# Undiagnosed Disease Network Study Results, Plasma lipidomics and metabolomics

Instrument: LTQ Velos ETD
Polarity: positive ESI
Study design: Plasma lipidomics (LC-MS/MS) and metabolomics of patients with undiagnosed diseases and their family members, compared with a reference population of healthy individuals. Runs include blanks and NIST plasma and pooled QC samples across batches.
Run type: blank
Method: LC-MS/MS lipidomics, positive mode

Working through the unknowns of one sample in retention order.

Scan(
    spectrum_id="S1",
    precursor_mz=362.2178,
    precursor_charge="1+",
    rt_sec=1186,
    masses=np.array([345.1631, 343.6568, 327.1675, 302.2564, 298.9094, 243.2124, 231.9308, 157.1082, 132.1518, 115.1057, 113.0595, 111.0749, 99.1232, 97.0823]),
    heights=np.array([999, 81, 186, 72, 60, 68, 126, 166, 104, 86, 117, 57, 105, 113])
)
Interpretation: The ion is C17H32NO7+. A better scan would help confirm this.

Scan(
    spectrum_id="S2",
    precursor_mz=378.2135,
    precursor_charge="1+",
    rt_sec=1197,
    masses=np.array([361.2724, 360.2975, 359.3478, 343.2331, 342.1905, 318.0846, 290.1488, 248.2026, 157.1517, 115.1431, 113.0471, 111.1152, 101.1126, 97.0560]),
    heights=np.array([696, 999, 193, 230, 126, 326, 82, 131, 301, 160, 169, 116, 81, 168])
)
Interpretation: Best ion formula, uncertain: C17H32NO8+. A better scan would help confirm this. Some main peaks are unassigned, so the spectrum may be mixed.

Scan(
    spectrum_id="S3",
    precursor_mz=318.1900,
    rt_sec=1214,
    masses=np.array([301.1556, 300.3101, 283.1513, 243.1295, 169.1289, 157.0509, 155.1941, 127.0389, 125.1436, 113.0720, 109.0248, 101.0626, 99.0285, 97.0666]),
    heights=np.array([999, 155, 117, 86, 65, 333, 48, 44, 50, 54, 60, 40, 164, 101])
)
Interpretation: The ion is C15H28NO6+. A better scan would help confirm this. Some main peaks are unassigned, so the spectrum may be mixed.

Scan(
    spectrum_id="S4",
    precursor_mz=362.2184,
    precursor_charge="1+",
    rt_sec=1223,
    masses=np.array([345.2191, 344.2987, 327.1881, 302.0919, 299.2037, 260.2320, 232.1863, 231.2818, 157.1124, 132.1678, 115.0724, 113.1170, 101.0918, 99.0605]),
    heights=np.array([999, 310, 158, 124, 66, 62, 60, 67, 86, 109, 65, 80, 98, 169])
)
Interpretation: Best ion formula, uncertain: C17H32NO7+. A better scan would help confirm this.

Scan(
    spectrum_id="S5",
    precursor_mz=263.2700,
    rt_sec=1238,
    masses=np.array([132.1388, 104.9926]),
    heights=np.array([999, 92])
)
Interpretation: Best ion formula, uncertain: C14H35N2O2+.
Fragment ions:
132.1388 C7H18NO+ (C7H17NO lost)

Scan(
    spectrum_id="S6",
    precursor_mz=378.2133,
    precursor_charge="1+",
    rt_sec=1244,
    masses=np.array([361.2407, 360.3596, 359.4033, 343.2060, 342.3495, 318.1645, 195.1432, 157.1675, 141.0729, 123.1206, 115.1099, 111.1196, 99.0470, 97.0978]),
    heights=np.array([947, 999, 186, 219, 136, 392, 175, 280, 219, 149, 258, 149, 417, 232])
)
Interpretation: Best ion formula, uncertain: C17H32NO8+. A better scan would help confirm this.

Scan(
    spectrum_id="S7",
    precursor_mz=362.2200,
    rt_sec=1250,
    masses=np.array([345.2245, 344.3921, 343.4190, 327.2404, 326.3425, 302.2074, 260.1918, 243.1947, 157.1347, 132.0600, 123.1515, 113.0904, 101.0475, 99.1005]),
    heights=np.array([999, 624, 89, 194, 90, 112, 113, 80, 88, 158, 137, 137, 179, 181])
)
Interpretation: The ion is C17H32NO7+. A better scan would help confirm this.

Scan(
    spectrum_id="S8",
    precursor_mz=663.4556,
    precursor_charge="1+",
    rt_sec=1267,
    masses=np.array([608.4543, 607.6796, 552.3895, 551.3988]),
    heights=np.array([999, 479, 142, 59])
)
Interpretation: The ion is C42H64O4P+. A better scan would help confirm this. Some main peaks are unassigned, so the spectrum may be mixed.

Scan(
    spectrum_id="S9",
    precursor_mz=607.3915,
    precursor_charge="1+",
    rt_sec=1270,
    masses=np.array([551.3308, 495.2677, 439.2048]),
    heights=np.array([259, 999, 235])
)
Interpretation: Ion C38H56O4P+, likely [M+H]+ of C38H55O4P; structure open. Likely class: Organic phosphoric acids and derivatives.
Ranked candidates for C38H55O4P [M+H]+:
CC(C)(C)c1ccc(OP(=O)(Oc2ccc(C(C)(C)C)cc2C(C)(C)C)Oc2ccc(C(C)(C)C)cc2C(C)(C)C)cc1 (in silico) (16%)
(2-tert-butylphenyl) bis(2,4-ditert-butylphenyl) phosphate, CC(C)(C)c1ccc(OP(=O)(Oc2ccccc2C(C)(C)C)Oc2ccc(C(C)(C)C)cc2C(C)(C)C)c(C(C)(C)C)c1 (4%)
not listed (80%)
Fragment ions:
439.2048 C26H32O4P+ (C12H24 lost)
495.2677 C30H40O4P+ (C8H16 lost)
551.3308 C34H48O4P+ (C4H8 lost)

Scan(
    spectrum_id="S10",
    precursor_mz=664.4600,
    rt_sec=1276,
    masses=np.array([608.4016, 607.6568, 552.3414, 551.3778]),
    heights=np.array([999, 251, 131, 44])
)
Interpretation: [M+H]+ of C42H63O4P; best candidate, uncertain: Tris(2,4-di-tert-butylphenyl)phosphate, CC(C)(C)c1ccc(OP(=O)(Oc2ccc(C(C)(C)C)cc2C(C)(C)C)Oc2ccc(C(C)(C)C)cc2C(C)(C)C)c(C(C)(C)C)c1. What was isolated is the M+1 isotope of that ion.

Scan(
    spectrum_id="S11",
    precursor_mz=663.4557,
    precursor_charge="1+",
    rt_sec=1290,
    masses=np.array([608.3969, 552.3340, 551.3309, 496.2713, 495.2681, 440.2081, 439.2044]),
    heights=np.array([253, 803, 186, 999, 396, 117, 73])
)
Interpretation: [M+H]+ of C42H63O4P, probably Tris(2,4-di-tert-butylphenyl)phosphate, CC(C)(C)c1ccc(OP(=O)(Oc2ccc(C(C)(C)C)cc2C(C)(C)C)Oc2ccc(C(C)(C)C)cc2C(C)(C)C)c(C(C)(C)C)c1.

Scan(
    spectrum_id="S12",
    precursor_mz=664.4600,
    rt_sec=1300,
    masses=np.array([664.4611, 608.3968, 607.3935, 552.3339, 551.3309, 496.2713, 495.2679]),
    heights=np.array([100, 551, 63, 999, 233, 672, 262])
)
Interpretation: Best ion formula, uncertain: C42H64O4P+. What was isolated is the M+1 isotope of that ion.

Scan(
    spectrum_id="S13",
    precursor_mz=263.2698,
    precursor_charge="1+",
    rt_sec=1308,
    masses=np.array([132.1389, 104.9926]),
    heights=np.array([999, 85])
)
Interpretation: Best ion formula, uncertain: C14H35N2O2+.
Fragment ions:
132.1389 C7H18NO+ (C7H17NO lost)

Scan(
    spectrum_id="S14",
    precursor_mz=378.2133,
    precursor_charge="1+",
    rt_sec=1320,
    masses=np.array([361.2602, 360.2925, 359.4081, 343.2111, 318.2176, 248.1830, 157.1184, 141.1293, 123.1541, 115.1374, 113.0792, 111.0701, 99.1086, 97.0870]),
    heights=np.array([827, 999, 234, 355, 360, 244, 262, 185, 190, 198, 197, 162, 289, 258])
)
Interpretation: Best ion formula, uncertain: C17H32NO8+. A better scan would help confirm this.

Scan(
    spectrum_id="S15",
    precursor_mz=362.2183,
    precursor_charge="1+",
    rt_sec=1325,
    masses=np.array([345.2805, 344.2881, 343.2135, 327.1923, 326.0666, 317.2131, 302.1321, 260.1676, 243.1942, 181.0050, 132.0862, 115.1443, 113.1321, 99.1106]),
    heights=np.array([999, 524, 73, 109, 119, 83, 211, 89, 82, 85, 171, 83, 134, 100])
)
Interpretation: The ion is C17H32NO7+. A better scan would help confirm this.
